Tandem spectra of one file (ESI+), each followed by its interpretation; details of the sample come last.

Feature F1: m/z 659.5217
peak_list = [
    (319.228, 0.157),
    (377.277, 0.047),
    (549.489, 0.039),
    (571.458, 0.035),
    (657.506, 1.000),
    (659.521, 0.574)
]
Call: Tentative composition C39H72NaO6+. A better scan would help confirm this. Elutes at 670 s.

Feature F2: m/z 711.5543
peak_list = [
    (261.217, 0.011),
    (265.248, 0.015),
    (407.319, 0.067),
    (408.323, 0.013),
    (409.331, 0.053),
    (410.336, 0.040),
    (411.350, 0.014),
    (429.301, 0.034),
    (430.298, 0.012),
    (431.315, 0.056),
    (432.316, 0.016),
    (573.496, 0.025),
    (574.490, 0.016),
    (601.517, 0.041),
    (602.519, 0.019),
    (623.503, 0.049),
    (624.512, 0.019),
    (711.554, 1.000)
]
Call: The ion is C43H76NaO6+. Likely class: Glycerolipids. (p = 0.92). Elutes at 671 s.
Peak formulas, by exact mass: 261.217 C16H30NaO+; 265.248 C16H34NaO+; 411.350 C25H47O4+; 429.301 C27H41O4+; 711.554 precursor

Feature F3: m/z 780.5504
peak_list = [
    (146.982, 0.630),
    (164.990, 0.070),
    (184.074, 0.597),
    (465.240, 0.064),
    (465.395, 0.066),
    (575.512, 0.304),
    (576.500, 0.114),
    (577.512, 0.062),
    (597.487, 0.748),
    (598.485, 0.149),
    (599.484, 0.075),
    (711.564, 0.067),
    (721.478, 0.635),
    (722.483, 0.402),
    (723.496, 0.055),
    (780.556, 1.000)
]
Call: A weak lead: PC 34:2, C42H80NO8P, [M+Na]+. (p = 0.62). Elutes at 689 s.
Peak formulas, by exact mass: 146.982 C2H5NaO4P+; 465.240 C23H39NaO6P+; 465.395 C29H53O4+; 721.478 C39H71NaO8P+; 722.483 C39H72NaO8P+•; 723.496 C39H73NaO8P+; 780.556 precursor

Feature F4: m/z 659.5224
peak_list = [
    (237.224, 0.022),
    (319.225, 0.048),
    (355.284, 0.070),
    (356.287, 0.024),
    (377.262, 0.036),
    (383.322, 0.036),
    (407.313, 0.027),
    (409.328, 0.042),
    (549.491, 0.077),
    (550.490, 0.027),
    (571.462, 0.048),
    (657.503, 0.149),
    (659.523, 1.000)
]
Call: Tentative composition C39H72NaO6+. Elutes at 666 s.

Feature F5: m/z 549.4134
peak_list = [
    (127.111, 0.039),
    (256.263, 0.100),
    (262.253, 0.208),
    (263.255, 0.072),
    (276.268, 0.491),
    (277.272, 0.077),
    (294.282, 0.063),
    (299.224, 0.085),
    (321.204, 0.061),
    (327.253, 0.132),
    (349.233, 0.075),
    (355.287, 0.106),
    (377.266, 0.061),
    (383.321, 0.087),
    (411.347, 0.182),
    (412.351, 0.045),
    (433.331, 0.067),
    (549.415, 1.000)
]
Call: The ion is C31H58NaO6+. A better scan would help confirm this. Elutes at 672 s.

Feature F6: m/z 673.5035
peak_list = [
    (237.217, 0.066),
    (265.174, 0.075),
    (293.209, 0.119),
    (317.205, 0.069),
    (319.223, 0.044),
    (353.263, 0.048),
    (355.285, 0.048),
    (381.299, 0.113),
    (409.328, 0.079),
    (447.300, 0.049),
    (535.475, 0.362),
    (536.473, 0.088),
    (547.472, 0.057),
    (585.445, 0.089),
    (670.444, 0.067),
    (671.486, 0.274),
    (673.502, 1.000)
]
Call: Tentative composition C39H70NaO7+. Elutes at 673 s.
Peak formulas, by exact mass: 237.217 C14H30NaO+; 319.223 C18H32NaO3+; 355.285 C21H39O4+; 409.328 C23H46NaO4+; 535.475 C34H63O4+; 585.445 C35H62NaO5+; 673.502 precursor

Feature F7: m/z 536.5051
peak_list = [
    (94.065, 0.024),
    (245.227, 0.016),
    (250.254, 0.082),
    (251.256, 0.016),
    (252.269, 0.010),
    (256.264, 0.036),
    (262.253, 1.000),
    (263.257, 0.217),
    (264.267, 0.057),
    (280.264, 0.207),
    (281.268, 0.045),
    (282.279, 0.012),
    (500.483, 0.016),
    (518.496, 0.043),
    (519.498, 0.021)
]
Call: A weak lead: Cer 34:2;O2, C34H65NO3, [M+H]+. (p = 0.54). Elutes at 661 s.
Peak formulas, by exact mass: 250.254 C17H32N+; 262.253 C18H32N+; 264.267 C18H34N+; 280.264 C18H34NO+; 518.496 C34H64NO2+

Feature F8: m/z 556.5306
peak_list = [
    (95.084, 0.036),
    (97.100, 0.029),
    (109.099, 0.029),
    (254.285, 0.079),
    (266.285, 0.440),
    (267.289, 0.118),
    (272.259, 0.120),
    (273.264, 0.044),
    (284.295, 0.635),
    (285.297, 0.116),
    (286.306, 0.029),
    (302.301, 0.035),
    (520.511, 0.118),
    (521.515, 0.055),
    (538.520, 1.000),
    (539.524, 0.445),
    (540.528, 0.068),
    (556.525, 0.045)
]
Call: Probably Cer 34:0;O3, C34H69NO4, as [M+H]+. (p = 0.86). Elutes at 676 s.
Peak formulas, by exact mass: 254.285 C17H36N+; 266.285 C18H36N+; 272.259 C16H34NO2+; 284.295 C18H38NO+; 520.511 C34H66NO2+; 538.520 C34H68NO3+; 556.525 precursor

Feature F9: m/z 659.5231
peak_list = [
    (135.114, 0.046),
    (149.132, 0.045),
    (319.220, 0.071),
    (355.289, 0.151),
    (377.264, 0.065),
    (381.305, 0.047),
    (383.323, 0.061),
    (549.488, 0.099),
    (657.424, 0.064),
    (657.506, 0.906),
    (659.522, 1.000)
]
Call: The ion is C39H72NaO6+. Elutes at 668 s.

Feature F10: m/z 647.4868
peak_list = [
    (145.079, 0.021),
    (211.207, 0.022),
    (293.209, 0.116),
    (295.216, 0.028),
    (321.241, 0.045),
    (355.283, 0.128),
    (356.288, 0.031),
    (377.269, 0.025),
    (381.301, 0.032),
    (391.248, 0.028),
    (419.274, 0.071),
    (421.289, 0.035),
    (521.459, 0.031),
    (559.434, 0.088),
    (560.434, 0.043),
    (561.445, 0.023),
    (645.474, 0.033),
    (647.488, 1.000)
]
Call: Tentative composition C37H68NaO7+. Elutes at 669 s.
Peak formulas, by exact mass: 211.207 C14H27O+; 293.209 C16H30NaO3+; 377.269 C23H37O4+; 381.301 C23H41O4+; 391.248 C21H36NaO5+; 419.274 C23H40NaO5+; 421.289 C23H42NaO5+; 521.459 C33H61O4+; 561.445 C33H62NaO5+; 647.488 precursor

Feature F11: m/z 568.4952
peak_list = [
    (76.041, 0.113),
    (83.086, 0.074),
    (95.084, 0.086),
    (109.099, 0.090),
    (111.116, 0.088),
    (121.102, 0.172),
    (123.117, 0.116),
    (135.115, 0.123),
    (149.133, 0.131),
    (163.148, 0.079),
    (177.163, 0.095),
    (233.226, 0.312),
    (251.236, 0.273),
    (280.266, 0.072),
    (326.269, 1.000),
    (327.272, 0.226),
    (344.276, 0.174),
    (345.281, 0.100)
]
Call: Tentatively CC(C)CCCCCCCCCCCC(=O)OC(CCCCCCCCCCCC(C)C)CC(=O)NCC(=O)O or a related isomer (C34H65NO5, [M+H]+). Likely class: Carboxylic acids and derivatives. (p = 0.52). Elutes at 674 s.
Ranked candidates for C34H65NO5 [M+H]+: CC(C)CCCCCCCCCCCC(=O)OC(CCCCCCCCCCCC(C)C)CC(=O)NCC(=O)O, p=0.41; none of these, p=0.59
Peak formulas, by exact mass: 83.086 C6H11+; 111.116 C8H15+; 121.102 C9H13+; 123.117 C9H15+; 149.133 C11H17+; 163.148 C12H19+; 177.163 C13H21+; 233.226 C17H29+; 251.236 C17H31O+; 326.269 C19H36NO3+

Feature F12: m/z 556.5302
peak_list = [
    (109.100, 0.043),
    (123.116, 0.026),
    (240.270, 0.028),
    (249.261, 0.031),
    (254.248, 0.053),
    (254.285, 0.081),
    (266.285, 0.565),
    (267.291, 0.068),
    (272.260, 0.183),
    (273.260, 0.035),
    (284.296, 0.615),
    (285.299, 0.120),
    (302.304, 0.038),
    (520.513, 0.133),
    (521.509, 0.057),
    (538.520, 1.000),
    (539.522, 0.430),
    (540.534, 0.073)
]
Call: Probably Cer 34:0;O3, C34H69NO4, as [M+H]+. (p = 0.86). Elutes at 677 s.
Peak formulas, by exact mass: 254.248 C16H32NO+; 254.285 C17H36N+; 266.285 C18H36N+; 272.260 C16H34NO2+; 284.296 C18H38NO+; 538.520 C34H68NO3+

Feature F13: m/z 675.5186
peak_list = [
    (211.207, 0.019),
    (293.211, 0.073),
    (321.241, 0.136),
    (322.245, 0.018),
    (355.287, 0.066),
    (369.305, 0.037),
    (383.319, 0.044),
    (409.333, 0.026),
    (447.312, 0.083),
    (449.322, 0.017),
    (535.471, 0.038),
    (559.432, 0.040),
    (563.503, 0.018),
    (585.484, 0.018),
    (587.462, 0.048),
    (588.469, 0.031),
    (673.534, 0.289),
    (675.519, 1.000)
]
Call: Tentative composition C39H72NaO7+. A better scan would help confirm this. Elutes at 695 s.

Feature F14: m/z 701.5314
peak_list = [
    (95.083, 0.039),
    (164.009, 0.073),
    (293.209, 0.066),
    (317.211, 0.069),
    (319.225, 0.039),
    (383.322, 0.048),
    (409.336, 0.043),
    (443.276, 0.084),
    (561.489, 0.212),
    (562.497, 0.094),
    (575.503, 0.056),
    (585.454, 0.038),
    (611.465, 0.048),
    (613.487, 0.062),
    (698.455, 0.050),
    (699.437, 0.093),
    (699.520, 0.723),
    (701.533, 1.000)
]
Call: Tentative composition C41H74NaO7+. A better scan would help confirm this. Elutes at 696 s.

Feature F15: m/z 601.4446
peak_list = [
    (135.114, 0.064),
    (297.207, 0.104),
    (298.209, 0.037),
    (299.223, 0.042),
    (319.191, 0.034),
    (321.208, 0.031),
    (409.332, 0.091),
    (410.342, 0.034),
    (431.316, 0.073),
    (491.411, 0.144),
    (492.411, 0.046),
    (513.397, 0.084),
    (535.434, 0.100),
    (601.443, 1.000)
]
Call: Tentative composition C35H62NaO6+. Elutes at 684 s.
Peak formulas, by exact mass: 297.207 C17H29O4+; 299.223 C17H31O4+; 319.191 C19H27O4+; 321.208 C19H29O4+; 409.332 C25H45O4+; 431.316 C27H43O4+; 491.411 C31H55O4+; 513.397 C33H53O4+; 601.443 precursor

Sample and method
Source given for the study: food metagenome
Instrument: maXis
Study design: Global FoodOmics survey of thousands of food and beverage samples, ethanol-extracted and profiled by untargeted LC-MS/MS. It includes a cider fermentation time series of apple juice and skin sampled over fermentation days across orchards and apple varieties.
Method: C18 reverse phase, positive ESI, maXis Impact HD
Extract: ethanol-water
Material: food
Data set: GFOP - Food - Plate1-26;28
Tags: Food, Global FoodOmics, GFOP, Beverage
